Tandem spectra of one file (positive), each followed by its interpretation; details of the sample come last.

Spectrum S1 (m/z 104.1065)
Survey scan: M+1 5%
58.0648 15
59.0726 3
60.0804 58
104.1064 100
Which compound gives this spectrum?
[M]+ of C5H14NO; a weak lead is Choline, C[N+](C)(C)CCO or something close to it. It comes off at 321 s. Energy setting: 35.
Fragment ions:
58.0648: C3H8N+ (loss of C2H6O)
60.0804: C3H10N+ (loss of C2H4O)
104.1064: precursor
Chance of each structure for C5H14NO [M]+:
Choline, C[N+](C)(C)CCO (47%)
other (53%)

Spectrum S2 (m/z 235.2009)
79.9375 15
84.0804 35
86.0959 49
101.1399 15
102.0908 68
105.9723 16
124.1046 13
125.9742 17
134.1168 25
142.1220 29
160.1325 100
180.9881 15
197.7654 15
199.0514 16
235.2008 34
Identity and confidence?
Tentatively 1-[2-[bis(2-hydroxypropyl)amino]ethylamino]propan-2-ol, CC(O)CNCCN(CC(C)O)CC(C)O (C11H26N2O3, [M+H]+). It comes off at 322 s. Energy setting: 35.
Fragment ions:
84.0804: C5H10N+ (loss of C6H17NO3)
86.0959: C5H12N+ (loss of C6H15NO3)
102.0908: C5H12NO+ (loss of C6H15NO2)
134.1168: C6H16NO2+ (loss of C5H11NO)
142.1220: C8H16NO+ (loss of C3H11NO2)
160.1325: C8H18NO2+ (loss of C3H9NO)
235.2008: precursor
Chance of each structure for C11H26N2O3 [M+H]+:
1-[2-[bis(2-hydroxypropyl)amino]ethylamino]propan-2-ol, CC(O)CNCCN(CC(C)O)CC(C)O (57%)
other (43%)

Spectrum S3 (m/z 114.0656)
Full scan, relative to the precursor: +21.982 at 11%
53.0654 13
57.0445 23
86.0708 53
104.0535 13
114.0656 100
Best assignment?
Ion C4H8N3O+, likely [M+H]+ of C4H7N3O; structure open. It comes off at 322 s. Energy setting: 35.
Fragment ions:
57.0445: C2H5N2+ (loss of C2H3NO)
86.0708: C3H8N3+ (loss of CO)
114.0656: precursor
Chance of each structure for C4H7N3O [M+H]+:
Creatinine, CN1CC(=O)NC1=N (34%)
other (66%)

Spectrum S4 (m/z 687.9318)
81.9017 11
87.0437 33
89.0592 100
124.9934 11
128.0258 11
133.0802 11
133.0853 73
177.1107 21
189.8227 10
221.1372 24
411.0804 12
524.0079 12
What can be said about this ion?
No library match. No confident formula. The spectrum may be mixed. It comes off at 322 s. Energy setting: 35.

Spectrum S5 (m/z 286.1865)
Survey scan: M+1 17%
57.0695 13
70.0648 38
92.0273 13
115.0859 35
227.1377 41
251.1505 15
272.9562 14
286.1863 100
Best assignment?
Tentative composition C12H24N5O3+. It comes off at 323 s. Energy setting: 35.
Fragment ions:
57.0695: C4H9+
70.0648: C4H8N+
115.0859: C5H11N2O+ (loss of C7H13N3O2)
227.1377: C11H19N2O3+ (loss of CH5N3)
286.1863: precursor

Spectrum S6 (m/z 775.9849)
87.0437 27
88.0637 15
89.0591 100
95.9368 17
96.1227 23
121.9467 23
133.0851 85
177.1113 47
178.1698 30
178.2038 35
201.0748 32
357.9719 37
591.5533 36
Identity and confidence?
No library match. No confident formula. The spectrum may be mixed. It comes off at 323 s. Energy setting: 35.

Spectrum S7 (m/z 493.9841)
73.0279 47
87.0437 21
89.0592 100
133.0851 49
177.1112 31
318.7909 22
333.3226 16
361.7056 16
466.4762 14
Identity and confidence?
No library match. No confident formula. The spectrum may be mixed. It comes off at 323 s. Energy setting: 35.

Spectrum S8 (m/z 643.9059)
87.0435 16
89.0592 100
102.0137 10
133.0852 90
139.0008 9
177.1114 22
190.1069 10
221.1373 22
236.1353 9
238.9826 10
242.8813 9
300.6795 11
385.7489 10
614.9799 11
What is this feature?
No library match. No confident formula. The spectrum may be mixed. It comes off at 323 s. Energy setting: 35.

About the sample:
Organism: Homo sapiens
Acquired on: Obitrap ID-X Tribrid
Decomposition stage: Skeletonised
Material: tibial bone
Time: 834 days post-mortem
Method: HILIC, positive ESI, metabolomics
Clinical group: deceased body donor
Project: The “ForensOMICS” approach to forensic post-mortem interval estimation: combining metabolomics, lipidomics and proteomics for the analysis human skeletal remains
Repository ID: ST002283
